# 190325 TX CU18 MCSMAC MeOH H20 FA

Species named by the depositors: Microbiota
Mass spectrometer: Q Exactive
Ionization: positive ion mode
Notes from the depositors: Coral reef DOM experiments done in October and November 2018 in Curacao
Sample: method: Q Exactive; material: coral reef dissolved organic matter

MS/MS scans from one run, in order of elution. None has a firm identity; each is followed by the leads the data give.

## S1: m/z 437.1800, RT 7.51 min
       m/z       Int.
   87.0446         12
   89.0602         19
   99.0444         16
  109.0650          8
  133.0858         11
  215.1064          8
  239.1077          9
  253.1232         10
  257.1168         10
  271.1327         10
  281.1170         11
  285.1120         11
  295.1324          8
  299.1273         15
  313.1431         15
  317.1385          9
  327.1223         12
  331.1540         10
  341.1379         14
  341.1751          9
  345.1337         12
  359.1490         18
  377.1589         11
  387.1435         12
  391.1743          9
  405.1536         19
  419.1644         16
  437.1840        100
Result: C22H29O9+; most likely C22H28O9 as [M+H]+. No structure assigned. (p = 0.91).
Assigned peaks: m/z 87.0446 C4H7O2+ | m/z 89.0602 C4H9O2+ | m/z 99.0444 C5H7O2+ | m/z 109.0650 C7H9O+ | m/z 133.0858 C6H13O3+ | m/z 215.1064 C14H15O2+ | m/z 239.1077 C16H15O2+ | m/z 253.1232 C17H17O2+ | m/z 271.1327 C17H19O3+ | m/z 285.1120 C17H17O4+ | m/z 317.1385 C18H21O5+ | m/z 331.1540 C19H23O5+ | m/z 341.1751 C21H25O4+ (CH4O5 lost) | m/z 345.1337 C19H21O6+ (C3H8O3 lost) | m/z 359.1490 C20H23O6+ (C2H6O3 lost) | m/z 437.1840 C22H29O9+ (precursor)

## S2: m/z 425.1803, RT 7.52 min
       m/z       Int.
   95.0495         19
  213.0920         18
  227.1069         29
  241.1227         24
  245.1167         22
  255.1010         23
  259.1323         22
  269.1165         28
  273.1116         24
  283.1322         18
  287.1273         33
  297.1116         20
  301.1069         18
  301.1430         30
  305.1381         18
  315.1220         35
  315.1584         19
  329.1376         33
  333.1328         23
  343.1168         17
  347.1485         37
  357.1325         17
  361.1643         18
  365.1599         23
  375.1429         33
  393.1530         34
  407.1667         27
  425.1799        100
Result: C21H29O9+; most likely C21H28O9 as [M+H]+. No structure assigned.

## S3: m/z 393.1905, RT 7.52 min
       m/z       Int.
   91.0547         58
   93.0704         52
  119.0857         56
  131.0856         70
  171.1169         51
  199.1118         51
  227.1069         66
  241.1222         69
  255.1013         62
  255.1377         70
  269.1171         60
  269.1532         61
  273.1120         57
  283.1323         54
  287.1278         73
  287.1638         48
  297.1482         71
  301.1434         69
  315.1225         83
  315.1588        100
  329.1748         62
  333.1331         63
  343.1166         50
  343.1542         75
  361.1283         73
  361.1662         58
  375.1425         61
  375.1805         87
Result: C21H29O7+; most likely C21H28O7 as [M+H]+. No structure assigned. (p = 0.89).
Assigned peaks: m/z 91.0547 C7H7+ | m/z 93.0704 C7H9+ | m/z 119.0857 C9H11+ | m/z 131.0856 C10H11+ | m/z 171.1169 C13H15+ | m/z 199.1118 C14H15O+ | m/z 227.1069 C15H15O2+ | m/z 241.1222 C16H17O2+ | m/z 255.1377 C17H19O2+ | m/z 273.1120 C16H17O4+ | m/z 287.1278 C17H19O4+ | m/z 297.1482 C19H21O3+ (C2H8O4 lost) | m/z 301.1434 C18H21O4+ (C3H8O3 lost) | m/z 315.1225 C18H19O5+ (C3H10O2 lost) | m/z 329.1748 C20H25O4+ (CH2O2 + H2O lost) | m/z 333.1331 C18H21O6+ (C3H8O lost) | m/z 343.1542 C20H23O5+ (CH6O2 lost) | m/z 361.1662 C20H25O6+ (CH4O lost) | m/z 375.1805 C21H27O6+ (H2O lost)

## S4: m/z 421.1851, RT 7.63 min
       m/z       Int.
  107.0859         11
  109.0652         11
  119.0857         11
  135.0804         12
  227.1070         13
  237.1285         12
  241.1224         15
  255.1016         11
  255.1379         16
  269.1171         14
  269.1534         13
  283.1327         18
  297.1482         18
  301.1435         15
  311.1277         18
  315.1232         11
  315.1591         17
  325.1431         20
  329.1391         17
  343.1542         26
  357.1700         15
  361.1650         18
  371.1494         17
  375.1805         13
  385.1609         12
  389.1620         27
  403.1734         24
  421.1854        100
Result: C22H29O8+; most likely C22H28O8 as [M+H]+. No structure assigned. (p = 0.87).
Assigned peaks: m/z 107.0859 C8H11+ | m/z 109.0652 C7H9O+ | m/z 119.0857 C9H11+ | m/z 135.0804 C9H11O+ | m/z 227.1070 C15H15O2+ | m/z 237.1285 C17H17O+ | m/z 241.1224 C16H17O2+ | m/z 255.1016 C16H15O3+ | m/z 255.1379 C17H19O2+ | m/z 269.1171 C17H17O3+ | m/z 269.1534 C18H21O2+ | m/z 283.1327 C18H19O3+ | m/z 297.1482 C19H21O3+ | m/z 301.1435 C18H21O4+ | m/z 311.1277 C19H19O4+ | m/z 315.1232 C18H19O5+ | m/z 315.1591 C19H23O4+ | m/z 329.1391 C19H21O5+ (C3H8O3 lost) | m/z 343.1542 C20H23O5+ (C2H6O3 lost) | m/z 357.1700 C21H25O5+ (CH2O2 + H2O lost) | m/z 361.1650 C20H25O6+ (C2H4O2 lost) | m/z 371.1494 C21H23O6+ (CH6O2 lost) | m/z 375.1805 C21H27O6+ (CH2O2 lost) | m/z 421.1854 C22H29O8+ (precursor)

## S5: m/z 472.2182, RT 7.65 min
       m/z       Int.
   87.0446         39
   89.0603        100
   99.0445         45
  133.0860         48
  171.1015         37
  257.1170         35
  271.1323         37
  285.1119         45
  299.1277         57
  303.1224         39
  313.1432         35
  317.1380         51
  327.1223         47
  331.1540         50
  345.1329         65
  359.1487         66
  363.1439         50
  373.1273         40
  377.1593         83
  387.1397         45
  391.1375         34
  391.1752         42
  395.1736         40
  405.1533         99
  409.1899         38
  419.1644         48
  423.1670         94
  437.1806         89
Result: C22H34NO10+; most likely C22H30O10 as [M+NH4]+. No structure assigned. (p = 0.87).
Assigned peaks: m/z 87.0446 C4H7O2+ | m/z 89.0603 C4H9O2+ | m/z 99.0445 C5H7O2+ | m/z 133.0860 C6H13O3+ | m/z 171.1015 C9H15O3+ | m/z 257.1170 C16H17O3+ | m/z 313.1432 C19H21O4+ | m/z 331.1540 C19H23O5+ | m/z 359.1487 C20H23O6+ | m/z 363.1439 C19H23O7+ | m/z 377.1593 C20H25O7+ (C2H9NO3 lost) | m/z 391.1752 C21H27O7+ (CH7NO3 lost) | m/z 423.1670 C21H27O9+ (CH7NO lost) | m/z 437.1806 C22H29O9+ (H2O + NH3 lost)

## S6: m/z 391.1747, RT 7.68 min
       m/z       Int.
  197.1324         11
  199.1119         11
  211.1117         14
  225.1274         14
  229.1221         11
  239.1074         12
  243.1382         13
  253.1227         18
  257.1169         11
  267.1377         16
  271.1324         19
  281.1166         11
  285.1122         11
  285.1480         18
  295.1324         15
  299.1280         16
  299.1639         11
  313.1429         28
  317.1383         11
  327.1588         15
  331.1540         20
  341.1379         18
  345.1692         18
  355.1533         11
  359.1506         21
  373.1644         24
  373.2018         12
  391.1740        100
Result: C21H27O7+; most likely C21H26O7 as [M+H]+. No structure assigned. (p = 0.86).
Assigned peaks: m/z 197.1324 C15H17+ | m/z 199.1119 C14H15O+ | m/z 211.1117 C15H15O+ | m/z 225.1274 C16H17O+ | m/z 229.1221 C15H17O2+ | m/z 239.1074 C16H15O2+ | m/z 243.1382 C16H19O2+ | m/z 253.1227 C17H17O2+ | m/z 257.1169 C16H17O3+ | m/z 267.1377 C18H19O2+ | m/z 285.1122 C17H17O4+ | m/z 299.1280 C18H19O4+ (C3H8O3 lost) | m/z 299.1639 C19H23O3+ (C2H4O4 lost) | m/z 317.1383 C18H21O5+ (C3H6O2 lost) | m/z 331.1540 C19H23O5+ (C2H4O2 lost) | m/z 359.1506 C20H23O6+ (CH4O lost) | m/z 373.1644 C21H25O6+ (H2O lost) | m/z 391.1740 C21H27O7+ (precursor)

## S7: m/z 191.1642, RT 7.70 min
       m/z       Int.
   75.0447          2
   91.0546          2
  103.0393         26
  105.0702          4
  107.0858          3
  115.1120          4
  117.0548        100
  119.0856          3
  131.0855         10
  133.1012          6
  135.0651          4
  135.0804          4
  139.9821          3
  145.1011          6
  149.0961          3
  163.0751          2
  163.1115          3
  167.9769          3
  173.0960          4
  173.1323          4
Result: Tentative composition C10H23O3+. This spectrum alone may not be enough to confirm it. Much of the strong signal is not assigned to this ion.

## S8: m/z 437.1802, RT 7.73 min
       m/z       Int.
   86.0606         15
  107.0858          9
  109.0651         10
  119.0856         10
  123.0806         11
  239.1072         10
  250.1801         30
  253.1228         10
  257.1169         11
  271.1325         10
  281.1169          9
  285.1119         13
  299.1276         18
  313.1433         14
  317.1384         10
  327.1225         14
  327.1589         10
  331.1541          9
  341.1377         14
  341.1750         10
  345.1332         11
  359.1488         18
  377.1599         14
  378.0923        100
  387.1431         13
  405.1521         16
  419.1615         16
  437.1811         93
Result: Tentative composition C22H29O9+.

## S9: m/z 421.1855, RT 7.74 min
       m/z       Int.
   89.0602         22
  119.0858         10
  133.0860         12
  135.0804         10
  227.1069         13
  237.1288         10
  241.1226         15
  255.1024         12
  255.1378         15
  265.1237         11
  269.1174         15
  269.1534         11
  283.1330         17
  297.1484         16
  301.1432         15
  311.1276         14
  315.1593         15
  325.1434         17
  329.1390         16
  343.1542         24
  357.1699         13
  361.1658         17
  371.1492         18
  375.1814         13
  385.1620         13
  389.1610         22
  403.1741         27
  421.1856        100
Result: C22H29O8+; most likely C22H28O8 as [M+H]+. No structure assigned. (p = 0.87).
Assigned peaks: m/z 89.0602 C4H9O2+ | m/z 119.0858 C9H11+ | m/z 133.0860 C6H13O3+ | m/z 135.0804 C9H11O+ | m/z 227.1069 C15H15O2+ | m/z 237.1288 C17H17O+ | m/z 241.1226 C16H17O2+ | m/z 255.1024 C16H15O3+ | m/z 255.1378 C17H19O2+ | m/z 269.1174 C17H17O3+ | m/z 269.1534 C18H21O2+ | m/z 283.1330 C18H19O3+ | m/z 297.1484 C19H21O3+ | m/z 301.1432 C18H21O4+ | m/z 311.1276 C19H19O4+ | m/z 315.1593 C19H23O4+ | m/z 325.1434 C20H21O4+ (C2H8O4 lost) | m/z 329.1390 C19H21O5+ (C3H8O3 lost) | m/z 343.1542 C20H23O5+ (C2H6O3 lost) | m/z 357.1699 C21H25O5+ (CH2O2 + H2O lost) | m/z 361.1658 C20H25O6+ (C2H4O2 lost) | m/z 371.1492 C21H23O6+ (CH6O2 lost) | m/z 375.1814 C21H27O6+ (CH2O2 lost) | m/z 389.1610 C21H25O7+ (CH4O lost) | m/z 421.1856 C22H29O8+ (precursor)

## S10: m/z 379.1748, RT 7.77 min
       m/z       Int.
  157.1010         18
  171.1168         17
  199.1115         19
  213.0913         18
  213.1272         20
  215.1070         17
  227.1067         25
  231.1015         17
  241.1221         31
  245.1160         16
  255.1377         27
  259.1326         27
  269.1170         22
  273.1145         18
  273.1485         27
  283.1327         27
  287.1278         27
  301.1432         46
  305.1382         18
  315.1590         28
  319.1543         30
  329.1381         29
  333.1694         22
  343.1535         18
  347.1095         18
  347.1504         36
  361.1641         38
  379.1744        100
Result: C20H27O7+; most likely C20H26O7 as [M+H]+. No structure assigned. (p = 0.89).
Assigned peaks: m/z 157.1010 C12H13+ | m/z 171.1168 C13H15+ | m/z 199.1115 C14H15O+ | m/z 213.0913 C14H13O2+ | m/z 213.1272 C15H17O+ | m/z 215.1070 C14H15O2+ | m/z 227.1067 C15H15O2+ | m/z 231.1015 C14H15O3+ | m/z 241.1221 C16H17O2+ | m/z 255.1377 C17H19O2+ | m/z 259.1326 C16H19O3+ | m/z 269.1170 C17H17O3+ | m/z 273.1485 C17H21O3+ | m/z 283.1327 C18H19O3+ (C2H8O4 lost) | m/z 287.1278 C17H19O4+ (C3H8O3 lost) | m/z 301.1432 C18H21O4+ (C2H6O3 lost) | m/z 305.1382 C17H21O5+ (C3H6O2 lost) | m/z 315.1590 C19H23O4+ (CH2O2 + H2O lost) | m/z 319.1543 C18H23O5+ (C2H4O2 lost) | m/z 329.1381 C19H21O5+ (CH6O2 lost) | m/z 333.1694 C19H25O5+ (CH2O2 lost) | m/z 347.1504 C19H23O6+ (CH4O lost) | m/z 379.1744 C20H27O7+ (precursor)

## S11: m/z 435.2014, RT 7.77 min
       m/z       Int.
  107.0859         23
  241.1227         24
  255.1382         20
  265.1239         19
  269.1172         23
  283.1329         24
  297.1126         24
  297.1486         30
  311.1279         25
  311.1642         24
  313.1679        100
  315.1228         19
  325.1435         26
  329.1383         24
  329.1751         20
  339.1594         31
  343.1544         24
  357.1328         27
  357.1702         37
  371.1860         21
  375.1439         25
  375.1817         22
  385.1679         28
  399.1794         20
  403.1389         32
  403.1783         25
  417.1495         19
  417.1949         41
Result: Tentative composition C23H31O8+. (p = 0.89).
Assigned peaks: m/z 107.0859 C8H11+ | m/z 241.1227 C16H17O2+ | m/z 255.1382 C17H19O2+ | m/z 269.1172 C17H17O3+ | m/z 283.1329 C18H19O3+ | m/z 297.1486 C19H21O3+ | m/z 311.1642 C20H23O3+ | m/z 315.1228 C18H19O5+ | m/z 325.1435 C20H21O4+ | m/z 329.1383 C19H21O5+ | m/z 329.1751 C20H25O4+ | m/z 339.1594 C21H23O4+ (C2H8O4 lost) | m/z 343.1544 C20H23O5+ (C3H8O3 lost) | m/z 357.1702 C21H25O5+ (C2H6O3 lost) | m/z 371.1860 C22H27O5+ (CH2O2 + H2O lost) | m/z 375.1439 C20H23O7+ (C3H8O lost) | m/z 375.1817 C21H27O6+ (C2H4O2 lost)

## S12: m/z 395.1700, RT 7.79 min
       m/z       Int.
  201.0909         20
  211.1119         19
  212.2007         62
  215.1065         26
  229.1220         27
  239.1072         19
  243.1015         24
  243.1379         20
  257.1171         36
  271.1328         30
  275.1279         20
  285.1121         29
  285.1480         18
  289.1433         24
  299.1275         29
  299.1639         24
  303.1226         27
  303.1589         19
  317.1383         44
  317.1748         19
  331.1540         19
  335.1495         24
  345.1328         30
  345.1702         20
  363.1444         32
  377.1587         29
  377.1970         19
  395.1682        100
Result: Mass differences fit CH4O to 363.1444, C2H4O2 to 335.1495, CH2O2 + H2O to 331.1540, C6H12O6 to 215.1065.

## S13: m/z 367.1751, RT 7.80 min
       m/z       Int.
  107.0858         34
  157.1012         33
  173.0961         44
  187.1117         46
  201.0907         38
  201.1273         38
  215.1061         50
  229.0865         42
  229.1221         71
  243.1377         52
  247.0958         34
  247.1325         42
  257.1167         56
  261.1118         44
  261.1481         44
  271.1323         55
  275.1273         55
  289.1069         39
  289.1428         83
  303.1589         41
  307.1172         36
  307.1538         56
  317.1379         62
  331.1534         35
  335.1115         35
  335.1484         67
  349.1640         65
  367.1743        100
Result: C19H27O7+; most likely C19H26O7 as [M+H]+. No structure assigned. (p = 0.95).
Assigned peaks: m/z 107.0858 C8H11+ | m/z 157.1012 C12H13+ | m/z 173.0961 C12H13O+ | m/z 187.1117 C13H15O+ | m/z 201.0907 C13H13O2+ | m/z 201.1273 C14H17O+ | m/z 229.1221 C15H17O2+ | m/z 243.1377 C16H19O2+ | m/z 247.1325 C15H19O3+ | m/z 261.1118 C15H17O4+ | m/z 289.1069 C16H17O5+ (C3H10O2 lost) | m/z 303.1589 C18H23O4+ (CH2O2 + H2O lost) | m/z 307.1538 C17H23O5+ (C2H4O2 lost) | m/z 367.1743 C19H27O7+ (precursor)

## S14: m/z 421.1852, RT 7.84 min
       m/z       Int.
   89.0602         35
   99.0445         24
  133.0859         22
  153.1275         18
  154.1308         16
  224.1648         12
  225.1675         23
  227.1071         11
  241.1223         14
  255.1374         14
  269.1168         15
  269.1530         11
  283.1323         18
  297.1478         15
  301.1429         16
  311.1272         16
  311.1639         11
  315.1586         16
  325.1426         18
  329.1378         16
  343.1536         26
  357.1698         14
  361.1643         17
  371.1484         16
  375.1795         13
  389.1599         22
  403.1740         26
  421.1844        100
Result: C22H29O8+; most likely C22H28O8 as [M+H]+. No structure assigned.

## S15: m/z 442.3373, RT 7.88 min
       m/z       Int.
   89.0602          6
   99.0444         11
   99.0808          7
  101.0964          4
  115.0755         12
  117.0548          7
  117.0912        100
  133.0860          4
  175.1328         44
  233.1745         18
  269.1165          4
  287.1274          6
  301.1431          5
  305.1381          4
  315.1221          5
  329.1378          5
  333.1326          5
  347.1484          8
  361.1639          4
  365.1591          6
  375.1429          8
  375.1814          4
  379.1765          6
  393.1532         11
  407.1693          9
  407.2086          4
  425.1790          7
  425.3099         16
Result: Likely PPG (7), CC(O)COC(C)COC(C)COC(C)COC(C)COC(C)COC(C)CO (C21H44O8, [M+NH4]+). (p = 0.70).
Candidates for C21H44O8 [M+NH4]+, with the chance of each: PPG (7), CC(O)COC(C)COC(C)COC(C)COC(C)COC(C)COC(C)CO 0.70 | CC(O)COCC(C)OCC(C)OCC(C)OCC(C)OCC(C)OCC(C)O 0.04 | other 0.26
Assigned peaks: m/z 89.0602 C4H9O2+ | m/z 99.0444 C5H7O2+ | m/z 99.0808 C6H11O+ | m/z 115.0755 C6H11O2+ | m/z 117.0548 C5H9O3+ | m/z 117.0912 C6H13O2+ | m/z 175.1328 C9H19O3+ | m/z 233.1745 C12H25O4+

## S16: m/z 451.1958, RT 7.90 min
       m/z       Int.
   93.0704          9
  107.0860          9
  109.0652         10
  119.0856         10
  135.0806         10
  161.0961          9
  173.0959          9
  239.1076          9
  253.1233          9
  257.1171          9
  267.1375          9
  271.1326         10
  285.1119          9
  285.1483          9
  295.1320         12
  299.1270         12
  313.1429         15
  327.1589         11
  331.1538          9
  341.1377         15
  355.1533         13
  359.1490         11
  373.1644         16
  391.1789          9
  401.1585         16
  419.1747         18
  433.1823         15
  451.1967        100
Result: Ion formula C23H31O9+; adduct and structure open. (p = 0.99).
Assigned peaks: m/z 93.0704 C7H9+ | m/z 107.0860 C8H11+ | m/z 109.0652 C7H9O+ | m/z 119.0856 C9H11+ | m/z 135.0806 C9H11O+ | m/z 161.0961 C11H13O+ | m/z 173.0959 C12H13O+ | m/z 239.1076 C16H15O2+ | m/z 253.1233 C17H17O2+ | m/z 257.1171 C16H17O3+ | m/z 271.1326 C17H19O3+ | m/z 285.1119 C17H17O4+ | m/z 285.1483 C18H21O3+ | m/z 327.1589 C20H23O4+ | m/z 331.1538 C19H23O5+ | m/z 359.1490 C20H23O6+ (C3H8O3 lost) | m/z 373.1644 C21H25O6+ (C2H6O3 lost) | m/z 451.1967 C23H31O9+ (precursor)

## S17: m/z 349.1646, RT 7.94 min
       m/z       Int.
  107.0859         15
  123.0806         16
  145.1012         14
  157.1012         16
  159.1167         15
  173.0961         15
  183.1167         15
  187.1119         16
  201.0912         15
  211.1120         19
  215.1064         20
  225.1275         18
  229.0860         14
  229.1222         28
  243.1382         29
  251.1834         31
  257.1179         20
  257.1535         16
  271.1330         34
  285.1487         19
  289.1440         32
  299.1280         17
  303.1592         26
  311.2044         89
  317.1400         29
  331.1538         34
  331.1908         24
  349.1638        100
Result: Ion formula C19H25O6+; adduct and structure open. (p = 1.00).
Assigned peaks: m/z 107.0859 C8H11+ | m/z 123.0806 C8H11O+ | m/z 145.1012 C11H13+ | m/z 157.1012 C12H13+ | m/z 159.1167 C12H15+ | m/z 173.0961 C12H13O+ | m/z 183.1167 C14H15+ | m/z 187.1119 C13H15O+ | m/z 201.0912 C13H13O2+ | m/z 211.1120 C15H15O+ | m/z 215.1064 C14H15O2+ | m/z 225.1275 C16H17O+ | m/z 229.0860 C14H13O3+ | m/z 229.1222 C15H17O2+ | m/z 243.1382 C16H19O2+ | m/z 257.1179 C16H17O3+ (C3H8O3 lost) | m/z 257.1535 C17H21O2+ (C2H4O4 lost) | m/z 271.1330 C17H19O3+ (C2H6O3 lost) | m/z 285.1487 C18H21O3+ (CH2O2 + H2O lost) | m/z 289.1440 C17H21O4+ (C2H4O2 lost) | m/z 299.1280 C18H19O4+ (CH6O2 lost) | m/z 303.1592 C18H23O4+ (CH2O2 lost) | m/z 317.1400 C18H21O5+ (CH4O lost) | m/z 331.1538 C19H23O5+ (H2O lost) | m/z 349.1638 C19H25O6+ (precursor)

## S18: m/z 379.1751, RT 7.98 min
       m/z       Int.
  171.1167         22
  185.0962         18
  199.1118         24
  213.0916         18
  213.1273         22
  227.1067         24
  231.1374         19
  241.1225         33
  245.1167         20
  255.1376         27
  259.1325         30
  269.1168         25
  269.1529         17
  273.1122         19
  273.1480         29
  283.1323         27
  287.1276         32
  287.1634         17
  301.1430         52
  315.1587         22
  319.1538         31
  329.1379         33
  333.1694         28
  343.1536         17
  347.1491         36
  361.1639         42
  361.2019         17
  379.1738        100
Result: C20H27O7+; most likely C20H26O7 as [M+H]+. No structure assigned. (p = 0.87).
Assigned peaks: m/z 171.1167 C13H15+ | m/z 185.0962 C13H13O+ | m/z 199.1118 C14H15O+ | m/z 213.0916 C14H13O2+ | m/z 213.1273 C15H17O+ | m/z 227.1067 C15H15O2+ | m/z 241.1225 C16H17O2+ | m/z 255.1376 C17H19O2+ | m/z 273.1122 C16H17O4+ | m/z 287.1276 C17H19O4+ (C3H8O3 lost) | m/z 319.1538 C18H23O5+ (C2H4O2 lost) | m/z 333.1694 C19H25O5+ (CH2O2 lost) | m/z 347.1491 C19H23O6+ (CH4O lost) | m/z 379.1738 C20H27O7+ (precursor)

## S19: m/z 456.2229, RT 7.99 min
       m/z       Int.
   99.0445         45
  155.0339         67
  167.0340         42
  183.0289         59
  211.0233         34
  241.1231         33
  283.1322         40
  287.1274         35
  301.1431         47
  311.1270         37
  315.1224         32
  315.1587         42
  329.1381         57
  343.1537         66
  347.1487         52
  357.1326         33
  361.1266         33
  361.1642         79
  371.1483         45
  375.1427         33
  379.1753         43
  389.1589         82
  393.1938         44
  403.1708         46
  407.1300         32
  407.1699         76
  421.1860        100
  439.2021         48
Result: C22H34NO9+; most likely C22H30O9 as [M+NH4]+. No structure assigned.
